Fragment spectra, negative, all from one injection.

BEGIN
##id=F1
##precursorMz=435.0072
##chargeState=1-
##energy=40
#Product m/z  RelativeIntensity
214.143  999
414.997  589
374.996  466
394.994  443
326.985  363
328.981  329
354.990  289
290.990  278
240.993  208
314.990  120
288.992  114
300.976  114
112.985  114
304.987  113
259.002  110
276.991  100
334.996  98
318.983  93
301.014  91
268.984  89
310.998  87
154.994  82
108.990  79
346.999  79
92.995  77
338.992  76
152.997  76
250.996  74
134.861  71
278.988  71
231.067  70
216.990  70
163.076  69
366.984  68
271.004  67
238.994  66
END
Ion formula probably C14H10F7N2O2S2-. The spectrum may be mixed. Retention time: 402 s.
Assigned peaks: 92.995 C3F3- | 250.996 C7H5F6OS- loss of C7H5FN2OS | 259.002 C6H6F7OS- loss of C8H4N2OS | 268.984 C10H3F6S- loss of C4H7FN2O2S | 276.991 C9H4F7S- loss of C5H6N2O2S | 288.992 C10H4F7S- loss of C4H6N2O2S | 301.014 C11H10F5S2- loss of C3F2N2O2 | 304.987 C10H7F6S2- loss of C4H3FN2O2 | 314.990 C11H5F6O2S- loss of C3H5FN2S | 318.983 C13H4F5O2S- loss of CH6F2N2S | 326.985 C8H6F7N2S2- loss of C6H4O2 | 334.996 C11H6F7O2S- loss of C3H4N2S | 354.990 C13H7F6NS2-• | 374.996 C13H8F7NS2-•

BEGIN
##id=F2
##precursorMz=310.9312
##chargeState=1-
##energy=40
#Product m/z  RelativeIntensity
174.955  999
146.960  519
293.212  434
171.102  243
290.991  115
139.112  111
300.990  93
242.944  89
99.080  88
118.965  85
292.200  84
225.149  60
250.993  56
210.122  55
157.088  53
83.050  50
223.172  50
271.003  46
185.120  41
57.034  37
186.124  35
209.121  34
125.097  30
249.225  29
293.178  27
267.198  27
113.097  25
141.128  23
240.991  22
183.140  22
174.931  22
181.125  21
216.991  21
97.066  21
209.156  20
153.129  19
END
Reads as inorganic or metal-containing ion. A better scan would help confirm this. The spectrum may be mixed. Retention time: 403 s.

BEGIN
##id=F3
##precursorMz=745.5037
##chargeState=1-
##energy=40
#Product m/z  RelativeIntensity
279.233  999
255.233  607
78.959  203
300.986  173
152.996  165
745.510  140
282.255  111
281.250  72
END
Ion formula C40H74O10P-; adduct and structure open. Retention time: 403 s.

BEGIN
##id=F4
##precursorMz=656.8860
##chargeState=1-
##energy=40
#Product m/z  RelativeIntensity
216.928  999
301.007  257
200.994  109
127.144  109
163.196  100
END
Reads as inorganic or metal-containing ion. A better scan would help confirm this. Retention time: 403 s.

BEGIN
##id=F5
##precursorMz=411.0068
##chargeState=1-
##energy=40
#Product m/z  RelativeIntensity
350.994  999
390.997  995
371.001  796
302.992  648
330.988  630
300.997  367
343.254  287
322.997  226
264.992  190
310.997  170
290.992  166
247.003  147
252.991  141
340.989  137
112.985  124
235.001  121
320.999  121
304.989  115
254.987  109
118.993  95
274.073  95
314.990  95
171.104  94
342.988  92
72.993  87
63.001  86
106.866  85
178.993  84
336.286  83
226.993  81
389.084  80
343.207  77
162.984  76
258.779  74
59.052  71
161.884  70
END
Mass differences fit HF to 390.997. No formula scored well. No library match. The spectrum may be mixed. Retention time: 403 s.

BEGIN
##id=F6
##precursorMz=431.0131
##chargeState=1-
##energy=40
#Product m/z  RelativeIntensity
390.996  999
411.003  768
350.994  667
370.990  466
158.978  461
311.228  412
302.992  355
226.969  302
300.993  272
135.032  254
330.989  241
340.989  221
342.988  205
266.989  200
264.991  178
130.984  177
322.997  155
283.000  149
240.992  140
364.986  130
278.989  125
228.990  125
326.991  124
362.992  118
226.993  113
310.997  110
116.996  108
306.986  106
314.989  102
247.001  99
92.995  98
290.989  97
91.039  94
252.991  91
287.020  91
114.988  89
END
Mass differences fit HF to 411.003, C2H4O2 to 370.990. No formula scored well. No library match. The spectrum may be mixed. Retention time: 403 s.

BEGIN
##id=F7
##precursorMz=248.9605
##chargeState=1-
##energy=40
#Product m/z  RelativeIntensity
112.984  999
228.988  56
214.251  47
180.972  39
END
Reads as salt cluster ion (C4O4F6Na-). Retention time: 403 s.

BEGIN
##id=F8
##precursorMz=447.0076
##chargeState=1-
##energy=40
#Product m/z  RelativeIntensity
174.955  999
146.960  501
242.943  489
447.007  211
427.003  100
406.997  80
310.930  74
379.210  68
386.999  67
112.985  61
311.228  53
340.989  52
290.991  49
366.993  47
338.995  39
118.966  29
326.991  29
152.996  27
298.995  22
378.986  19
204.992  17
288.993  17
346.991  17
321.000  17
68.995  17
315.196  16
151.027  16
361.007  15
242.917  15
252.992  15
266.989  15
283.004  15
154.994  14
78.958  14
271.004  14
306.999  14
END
Reads as inorganic or metal-containing ion. The spectrum may be mixed. Retention time: 404 s.

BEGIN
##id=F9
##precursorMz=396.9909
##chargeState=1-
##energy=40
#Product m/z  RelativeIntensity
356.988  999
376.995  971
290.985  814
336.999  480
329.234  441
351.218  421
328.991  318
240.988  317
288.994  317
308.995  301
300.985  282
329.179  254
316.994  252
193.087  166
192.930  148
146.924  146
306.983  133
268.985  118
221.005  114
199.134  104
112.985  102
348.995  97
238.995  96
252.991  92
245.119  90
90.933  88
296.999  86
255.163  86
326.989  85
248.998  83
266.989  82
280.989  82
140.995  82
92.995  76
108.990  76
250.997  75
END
Reads as metal adduct ion. The spectrum may be mixed. Retention time: 404 s.

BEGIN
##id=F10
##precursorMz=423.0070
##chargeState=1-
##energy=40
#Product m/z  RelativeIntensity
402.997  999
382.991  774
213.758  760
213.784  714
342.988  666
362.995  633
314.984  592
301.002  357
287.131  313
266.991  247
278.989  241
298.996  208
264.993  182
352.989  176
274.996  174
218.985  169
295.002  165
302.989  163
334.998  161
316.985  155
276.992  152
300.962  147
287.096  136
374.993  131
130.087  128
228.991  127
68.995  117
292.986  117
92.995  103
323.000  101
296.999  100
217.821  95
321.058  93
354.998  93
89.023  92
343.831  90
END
Mass differences fit HF to 402.997. No formula scored well. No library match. The spectrum may be mixed. Retention time: 405 s.

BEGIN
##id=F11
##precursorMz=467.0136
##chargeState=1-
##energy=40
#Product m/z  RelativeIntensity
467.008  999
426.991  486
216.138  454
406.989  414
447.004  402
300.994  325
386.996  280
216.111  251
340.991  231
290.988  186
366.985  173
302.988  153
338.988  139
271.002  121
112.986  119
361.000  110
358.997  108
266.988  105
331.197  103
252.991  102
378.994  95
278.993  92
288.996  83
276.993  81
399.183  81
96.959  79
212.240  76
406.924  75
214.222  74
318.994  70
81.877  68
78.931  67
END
Mass differences fit HF to 447.004, C2H4O2 to 406.989. No formula scored well. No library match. The spectrum may be mixed. Retention time: 405 s.

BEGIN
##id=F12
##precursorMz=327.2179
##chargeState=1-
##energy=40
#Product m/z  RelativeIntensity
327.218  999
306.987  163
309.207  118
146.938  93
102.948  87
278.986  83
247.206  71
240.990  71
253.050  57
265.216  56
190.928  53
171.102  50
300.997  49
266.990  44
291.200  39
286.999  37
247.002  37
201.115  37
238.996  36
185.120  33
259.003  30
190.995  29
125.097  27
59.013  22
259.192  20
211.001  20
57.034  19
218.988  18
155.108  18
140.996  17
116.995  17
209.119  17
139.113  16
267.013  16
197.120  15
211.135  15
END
No formula scored well. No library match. Retention time: 405 s.

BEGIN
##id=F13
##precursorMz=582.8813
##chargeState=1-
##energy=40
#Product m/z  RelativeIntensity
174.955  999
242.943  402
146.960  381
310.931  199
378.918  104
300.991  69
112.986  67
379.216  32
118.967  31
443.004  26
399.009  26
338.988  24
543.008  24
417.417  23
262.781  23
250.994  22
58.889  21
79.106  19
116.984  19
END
Reads as inorganic or metal-containing ion. Retention time: 405 s.

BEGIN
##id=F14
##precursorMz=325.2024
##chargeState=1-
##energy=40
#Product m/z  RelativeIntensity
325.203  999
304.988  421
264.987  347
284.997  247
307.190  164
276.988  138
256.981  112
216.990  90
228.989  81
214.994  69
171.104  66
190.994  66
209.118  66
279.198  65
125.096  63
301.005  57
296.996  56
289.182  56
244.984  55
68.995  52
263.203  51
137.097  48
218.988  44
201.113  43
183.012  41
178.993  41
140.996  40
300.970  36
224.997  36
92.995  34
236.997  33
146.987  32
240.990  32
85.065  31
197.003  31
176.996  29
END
Mass differences fit H2O to 307.190. No formula scored well. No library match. The spectrum may be mixed. Retention time: 405 s.

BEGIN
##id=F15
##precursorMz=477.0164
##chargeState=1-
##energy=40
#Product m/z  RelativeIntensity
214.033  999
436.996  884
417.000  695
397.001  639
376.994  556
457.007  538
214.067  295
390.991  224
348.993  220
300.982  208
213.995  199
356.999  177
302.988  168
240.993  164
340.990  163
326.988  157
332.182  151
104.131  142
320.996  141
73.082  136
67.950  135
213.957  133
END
Mass differences fit HF to 457.007. No formula scored well. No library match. The spectrum may be mixed. Retention time: 406 s.

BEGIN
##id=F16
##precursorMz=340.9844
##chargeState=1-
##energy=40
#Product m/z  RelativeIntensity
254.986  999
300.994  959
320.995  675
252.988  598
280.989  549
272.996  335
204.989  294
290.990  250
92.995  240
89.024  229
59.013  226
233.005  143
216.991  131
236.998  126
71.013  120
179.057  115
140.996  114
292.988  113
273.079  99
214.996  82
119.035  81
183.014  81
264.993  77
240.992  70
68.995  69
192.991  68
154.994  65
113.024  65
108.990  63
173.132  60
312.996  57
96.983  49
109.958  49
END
No formula scored well. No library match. The spectrum may be mixed. Retention time: 406 s.

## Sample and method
Species: Triticum aestivum
MS platform: Thermo Q Exactive HF-X Orbitrap
Preparation in this study: Grains (100 mg) ground in liquid nitrogen, extracted with 80% methanol, diluted to 53% methanol. Hypersil Gold C18 column, 12-min gradient, Q Exactive HF-X, positive and negative polarity.
Sample metadata: strain: Zhoumai 22; material: grain; method: negative polarity, C18; extract: 80% methanol; chromatography: Reversed phase; Thermo Hypersil GOLD C18 (100 x 2.1mm, 1.9um)
Title: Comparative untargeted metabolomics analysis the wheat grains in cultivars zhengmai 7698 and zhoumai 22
